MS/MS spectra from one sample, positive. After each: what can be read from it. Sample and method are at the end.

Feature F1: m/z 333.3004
81.0702: 25 | 85.1013: 517 (C6H13+) | 89.0598: 999 | 91.0542: 44 (C7H7+) | 99.1169: 31
107.0704: 61 (C4H11O3+) | 113.1325: 30 | 119.0850: 43 (C9H11+) | 119.8751: 26 | 131.0853: 32
133.0861: 162 | 151.0968: 298 (C6H15O4+) | 217.2768: 28
Identity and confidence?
Tentatively 2-[2-(2-tridecoxyethoxy)ethoxy]ethanol, CCCCCCCCCCCCCOCCOCCOCCO or a related isomer (C19H40O4, [M+H]+). Class: Organooxygen compounds. It comes off at 399 s.
Candidates for C19H40O4 [M+H]+, with the chance of each: 2-[2-(2-tridecoxyethoxy)ethoxy]ethanol, CCCCCCCCCCCCCOCCOCCOCCO, p=0.62; 2-[2-[2-(11-methyldodecoxy)ethoxy]ethoxy]ethanol, CC(C)CCCCCCCCCCOCCOCCOCCO, p=0.04; other, p=0.34

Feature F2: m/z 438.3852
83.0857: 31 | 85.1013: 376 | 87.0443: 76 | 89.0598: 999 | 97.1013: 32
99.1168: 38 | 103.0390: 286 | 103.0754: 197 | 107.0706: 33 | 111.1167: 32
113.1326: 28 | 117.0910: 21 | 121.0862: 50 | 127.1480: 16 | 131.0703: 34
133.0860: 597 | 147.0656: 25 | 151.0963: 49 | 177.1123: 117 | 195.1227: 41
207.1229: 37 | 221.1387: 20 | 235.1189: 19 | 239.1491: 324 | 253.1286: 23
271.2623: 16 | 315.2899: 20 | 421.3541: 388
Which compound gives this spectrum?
Fragments with one fitting formula: 133.0860 C6H13O3+, 103.0754 C5H11O2+, 103.0390 C4H7O3+, 89.0598 C4H9O2+, 87.0443 C4H7O2+, 85.1013 C6H13+. Commonly read as 133.0860 (polyethylene glycol unit), 89.0598 (polyethylene glycol unit), though other structures fit. It comes off at 396 s.

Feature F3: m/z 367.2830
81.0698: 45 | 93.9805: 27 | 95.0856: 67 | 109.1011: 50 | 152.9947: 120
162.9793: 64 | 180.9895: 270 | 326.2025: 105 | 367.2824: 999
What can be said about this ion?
Best ion formula, uncertain: C22H39O4+. A better scan would help confirm this. It comes off at 403 s.

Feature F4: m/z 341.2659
81.0701: 58 (C6H9+) | 83.0856: 28 (C6H11+) | 85.1012: 51 (C6H13+) | 95.0855: 122 (C7H11+) | 107.0850: 36 (C8H11+)
109.1009: 104 (C8H13+) | 119.0856: 40 (C9H11+) | 159.8111: 26 | 192.1156: 33 | 281.2673: 51
295.2222: 32 | 299.2775: 74 | 341.2656: 999 (precursor)
What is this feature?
Likely Triethylene Glycol Monododecyl Ether, CCCCCCCCCCCCOCCOCCOCCO or a close isomer (C18H38O4, [M+Na]+). Class: Organooxygen compounds. This ion alone may not settle the call. It comes off at 400 s.

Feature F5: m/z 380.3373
83.0857: 17 | 85.1013: 170 (C6H13+) | 87.0441: 13 | 89.0598: 999 | 97.1013: 22
99.1169: 22 | 107.0704: 66 (C4H11O3+) | 111.1170: 16 | 113.1323: 11 | 133.0860: 330
151.0967: 61 (C6H15O4+) | 177.1120: 70 | 195.1227: 223 (C8H19O5+) | 257.2479: 18 | 363.3106: 310 (C20H43O5+)
What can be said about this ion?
Likely 3,6,9,12-Tetraoxatetracosan-1-ol, CCCCCCCCCCCCOCCOCCOCCOCCO or a close isomer (C20H42O5, [M+NH4]+). Class: Organooxygen compounds. It comes off at 397 s.
Candidates for C20H42O5 [M+NH4]+, with the chance of each: 3,6,9,12-Tetraoxatetracosan-1-ol, CCCCCCCCCCCCOCCOCCOCCOCCO, p=0.83; 2-[2-[2-[2-(3-methylundecoxy)ethoxy]ethoxy]ethoxy]ethanol, CCCCCCCCC(C)CCOCCOCCOCCOCCO, p=0.06; other, p=0.11

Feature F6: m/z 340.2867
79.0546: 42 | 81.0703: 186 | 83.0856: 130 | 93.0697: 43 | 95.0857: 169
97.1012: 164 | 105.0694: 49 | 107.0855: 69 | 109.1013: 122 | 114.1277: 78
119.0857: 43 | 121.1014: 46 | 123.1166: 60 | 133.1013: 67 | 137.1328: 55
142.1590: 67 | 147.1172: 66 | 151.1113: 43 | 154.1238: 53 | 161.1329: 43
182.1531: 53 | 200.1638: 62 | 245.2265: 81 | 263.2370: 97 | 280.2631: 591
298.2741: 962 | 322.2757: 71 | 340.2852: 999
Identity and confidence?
Fragments with one fitting formula: 137.1328 C10H17+, 133.1013 C10H13+, 123.1166 C9H15+, 114.1277 C7H16N+, 109.1013 C8H13+, 107.0855 C8H11+, 105.0694 C8H9+, 97.1012 C7H13+, 95.0857 C7H11+, 83.0856 C6H11+, 81.0703 C6H9+. It comes off at 401 s.

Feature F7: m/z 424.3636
83.0858: 17 | 85.1013: 180 (C6H13+) | 87.0442: 18 | 89.0598: 999 | 97.1012: 30
99.1168: 18 | 107.0704: 28 | 111.1169: 19 | 113.1325: 15 | 117.0911: 12
133.0859: 398 | 151.0966: 27 | 169.1954: 12 | 177.1121: 69 | 195.1223: 19
239.1490: 122 (C10H23O6+) | 257.2475: 37 | 301.2738: 11 | 407.3369: 183 (C22H47O6+)
Which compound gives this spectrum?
Likely Laureth-5, CCCCCCCCCCCCOCCOCCOCCOCCOCCO or a close isomer (C22H46O6, [M+NH4]+). Class: Organooxygen compounds. It comes off at 396 s.
Candidates for C22H46O6 [M+NH4]+, with the chance of each: Laureth-5, CCCCCCCCCCCCOCCOCCOCCOCCOCCO, p=0.82; other, p=0.18

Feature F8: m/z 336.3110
85.1014: 176 (C6H13+) | 87.0441: 21 | 89.0598: 999 | 97.1009: 31 | 107.0699: 51 (C4H11O3+)
133.0858: 211 | 151.0966: 554 (C6H15O4+) | 248.2385: 25 | 319.2845: 226 (C18H39O4+)
Annotation?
Likely Triethylene Glycol Monododecyl Ether, CCCCCCCCCCCCOCCOCCOCCO or a close isomer (C18H38O4, [M+NH4]+). Class: Organooxygen compounds. It comes off at 399 s.
Candidates for C18H38O4 [M+NH4]+, with the chance of each: Triethylene Glycol Monododecyl Ether, CCCCCCCCCCCCOCCOCCOCCO, p=0.72; 2-[2-[2-(10-methylundecoxy)ethoxy]ethoxy]ethanol, CC(C)CCCCCCCCCOCCOCCOCCO, p=0.06; 2-[2-[2-(3-methylundecoxy)ethoxy]ethoxy]ethanol, CCCCCCCCC(C)CCOCCOCCOCCO, p=0.05; 2-[2-[2-(9-methylundecoxy)ethoxy]ethoxy]ethanol, CCC(C)CCCCCCCCOCCOCCOCCO, p=0.04; 2-[2-[2-(5-methylundecoxy)ethoxy]ethoxy]ethanol, CCCCCCC(C)CCCCOCCOCCOCCO, p=0.03; other, p=0.10

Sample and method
Species named by the depositors: Homo sapiens
Instrument: Q Exactive
Extract: ethanol
Setting: house
Material: surface swab
Title: Homechem LCMS data
Accession: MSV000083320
